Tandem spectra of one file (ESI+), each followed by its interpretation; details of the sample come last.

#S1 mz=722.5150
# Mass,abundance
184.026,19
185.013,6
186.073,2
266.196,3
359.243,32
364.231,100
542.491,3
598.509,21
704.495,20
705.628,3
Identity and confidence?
Best ion formula, uncertain: C41H73NO7P+. This scan alone may not settle the call. It comes off at 19.1 min.

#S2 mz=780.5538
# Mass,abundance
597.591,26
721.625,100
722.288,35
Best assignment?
The ion is C42H80NNaO8P+. This scan alone may not settle the call. Some main peaks are unassigned, so the spectrum may be mixed. It comes off at 19.1 min.

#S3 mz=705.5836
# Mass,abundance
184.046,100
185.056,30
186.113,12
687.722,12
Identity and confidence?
Best ion formula, uncertain: C47H77O4+. This scan alone may not settle the call. Some main peaks are unassigned, so the spectrum may be mixed. It comes off at 18.6 min.

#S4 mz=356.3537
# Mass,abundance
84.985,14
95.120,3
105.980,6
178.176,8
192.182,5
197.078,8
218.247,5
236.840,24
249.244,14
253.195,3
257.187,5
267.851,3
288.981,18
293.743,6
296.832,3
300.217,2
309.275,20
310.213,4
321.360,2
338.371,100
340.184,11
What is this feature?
The ion is C22H46NO2+. Some main peaks are unassigned, so the spectrum may be mixed. It comes off at 18.0 min.

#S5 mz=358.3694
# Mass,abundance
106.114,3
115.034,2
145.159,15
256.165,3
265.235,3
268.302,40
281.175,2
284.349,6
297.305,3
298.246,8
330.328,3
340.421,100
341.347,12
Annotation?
The ion is C22H48NO2+. It comes off at 18.2 min.

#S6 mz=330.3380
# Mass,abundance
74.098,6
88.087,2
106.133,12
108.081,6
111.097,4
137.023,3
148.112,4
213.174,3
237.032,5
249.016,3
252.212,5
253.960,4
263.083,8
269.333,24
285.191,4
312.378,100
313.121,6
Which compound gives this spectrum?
Best ion formula, uncertain: C20H44NO2+. Some main peaks are unassigned, so the spectrum may be mixed. It comes off at 18.0 min.

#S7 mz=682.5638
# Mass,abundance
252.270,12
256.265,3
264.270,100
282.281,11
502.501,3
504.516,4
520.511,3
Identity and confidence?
Likely the lipid HexCer 34:1;O2 (C40H77NO8, [M+H-H2O]+). It comes off at 19.2 min.
Peaks: 252.270 C17H34N+ | 264.270 C18H34N+ | 282.281 C18H36NO+ | 504.516 C34H66NO+

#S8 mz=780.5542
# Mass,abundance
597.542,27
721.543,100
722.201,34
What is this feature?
Best ion formula, uncertain: C42H80NNaO8P+. It comes off at 18.8 min.
Peaks: 597.542 C37H74O3P+

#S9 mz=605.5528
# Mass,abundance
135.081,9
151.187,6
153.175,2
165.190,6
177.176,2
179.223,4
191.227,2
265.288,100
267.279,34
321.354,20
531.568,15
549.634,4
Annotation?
Best ion formula, uncertain: C39H73O4+. It comes off at 18.9 min.

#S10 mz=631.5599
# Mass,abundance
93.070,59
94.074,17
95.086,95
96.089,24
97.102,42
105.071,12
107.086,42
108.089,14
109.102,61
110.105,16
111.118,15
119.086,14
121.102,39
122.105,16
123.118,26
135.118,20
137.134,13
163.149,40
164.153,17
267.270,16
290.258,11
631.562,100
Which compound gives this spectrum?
By mass alone: 163.149 C12H19+, 137.134 C10H17+, 135.118 C10H15+, 123.118 C9H15+, 121.102 C9H13+, 119.086 C9H11+, 111.118 C8H15+, 109.102 C8H13+, 107.086 C8H11+, 105.071 C8H9+, 97.102 C7H13+, 95.086 C7H11+, 93.070 C7H9+. Tentative formulas, best first: C43H71N2O+ 0.09. It comes off at 18.1 min.

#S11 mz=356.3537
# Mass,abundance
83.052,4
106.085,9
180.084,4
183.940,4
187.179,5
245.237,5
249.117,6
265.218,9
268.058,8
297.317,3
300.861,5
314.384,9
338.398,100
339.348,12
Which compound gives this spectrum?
The ion is C22H46NO2+. Some main peaks are unassigned, so the spectrum may be mixed. It comes off at 18.1 min.

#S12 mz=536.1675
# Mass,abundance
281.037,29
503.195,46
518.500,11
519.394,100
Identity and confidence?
Reads as siloxane background ion. This scan alone may not settle the call. It comes off at 18.9 min.

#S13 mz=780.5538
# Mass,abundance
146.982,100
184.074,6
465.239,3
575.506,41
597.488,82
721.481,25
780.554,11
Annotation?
Ion C42H80NNaO8P+, likely [M+Na]+ of C42H80NO8P; structure open. Likely class: Glycerophospholipids. It comes off at 19.2 min.
Peaks: 146.982 C2H5NaO4P+ | 721.481 C39H71NaO8P+ (C3H9N lost) | 780.554 C42H80NNaO8P+ (precursor)

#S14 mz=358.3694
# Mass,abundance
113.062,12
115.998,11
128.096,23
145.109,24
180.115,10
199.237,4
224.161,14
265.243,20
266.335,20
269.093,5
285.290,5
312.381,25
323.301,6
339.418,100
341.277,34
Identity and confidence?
Best ion formula, uncertain: C22H48NO2+. It comes off at 18.0 min.

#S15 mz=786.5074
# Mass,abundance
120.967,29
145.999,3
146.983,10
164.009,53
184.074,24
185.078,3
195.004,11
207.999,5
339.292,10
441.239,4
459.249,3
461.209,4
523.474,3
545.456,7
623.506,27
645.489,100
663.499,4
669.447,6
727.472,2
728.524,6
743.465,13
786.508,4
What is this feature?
Best ion formula, uncertain: C43H74NNaO8P+. It comes off at 18.3 min.
Peaks: 146.983 C2H5NaO4P+ | 164.009 C2H8NNaO4P+ | 195.004 C3H9NaO6P+ | 207.999 C3H8NNaO6P+ | 339.292 C21H39O3+ | 441.239 C21H39NaO6P+ | 461.209 C23H35NaO6P+ | 545.456 C33H62NaO4+ | 743.465 C41H69NaO8P+ (C2H5N lost) | 786.508 C43H74NNaO8P+ (precursor)

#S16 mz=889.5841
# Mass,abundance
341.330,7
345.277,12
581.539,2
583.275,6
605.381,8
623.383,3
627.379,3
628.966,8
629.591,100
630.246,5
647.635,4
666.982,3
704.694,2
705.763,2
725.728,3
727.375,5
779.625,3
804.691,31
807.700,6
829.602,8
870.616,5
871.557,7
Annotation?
Tentatively the lipid PI 38:3 (C47H85O13P, [M+H]+). This scan alone may not settle the call. It comes off at 18.1 min.
Peaks: 629.591 C42H77O3+

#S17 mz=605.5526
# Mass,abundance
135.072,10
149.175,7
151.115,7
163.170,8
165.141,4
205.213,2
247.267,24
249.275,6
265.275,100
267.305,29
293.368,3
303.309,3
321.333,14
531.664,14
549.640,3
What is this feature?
Best ion formula, uncertain: C39H73O4+. This scan alone may not settle the call. Some main peaks are unassigned, so the spectrum may be mixed. It comes off at 19.0 min.

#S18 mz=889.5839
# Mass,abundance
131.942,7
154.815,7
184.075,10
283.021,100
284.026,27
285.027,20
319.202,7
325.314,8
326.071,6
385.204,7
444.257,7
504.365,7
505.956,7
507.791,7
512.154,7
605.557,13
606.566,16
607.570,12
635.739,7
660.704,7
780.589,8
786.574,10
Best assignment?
Best ion formula, uncertain: C47H86O13P+. This scan alone may not settle the call. It comes off at 18.7 min.

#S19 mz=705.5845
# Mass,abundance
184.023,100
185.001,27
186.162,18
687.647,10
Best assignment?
Best ion formula, uncertain: C47H77O4+. This scan alone may not settle the call. Some main peaks are unassigned, so the spectrum may be mixed. It comes off at 18.4 min.

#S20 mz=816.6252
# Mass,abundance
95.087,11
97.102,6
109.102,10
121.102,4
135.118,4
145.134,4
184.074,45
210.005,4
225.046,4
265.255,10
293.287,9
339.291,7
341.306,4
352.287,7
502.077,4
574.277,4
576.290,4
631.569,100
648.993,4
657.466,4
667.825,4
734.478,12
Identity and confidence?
By mass alone: 109.102 C8H13+, 97.102 C7H13+, 95.087 C7H11+. It comes off at 19.1 min.

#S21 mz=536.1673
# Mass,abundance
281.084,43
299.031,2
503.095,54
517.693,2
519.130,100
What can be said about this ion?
Reads as siloxane background ion. This scan alone may not settle the call. It comes off at 19.0 min.

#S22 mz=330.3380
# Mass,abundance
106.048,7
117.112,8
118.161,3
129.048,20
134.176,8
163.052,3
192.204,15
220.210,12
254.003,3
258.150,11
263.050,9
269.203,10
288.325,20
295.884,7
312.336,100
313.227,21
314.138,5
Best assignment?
Best ion formula, uncertain: C20H44NO2+. Some main peaks are unassigned, so the spectrum may be mixed. It comes off at 18.2 min.

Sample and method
Sample origin: Homo sapiens
Acquired on: LTQ Orbitrap Velos
Study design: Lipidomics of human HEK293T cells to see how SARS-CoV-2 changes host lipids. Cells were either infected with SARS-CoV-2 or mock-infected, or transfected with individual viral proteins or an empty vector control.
Time: 48 h
Strain: HEK293T
Treatment: viral protein NSP11 plasmid
Material: cells
Study: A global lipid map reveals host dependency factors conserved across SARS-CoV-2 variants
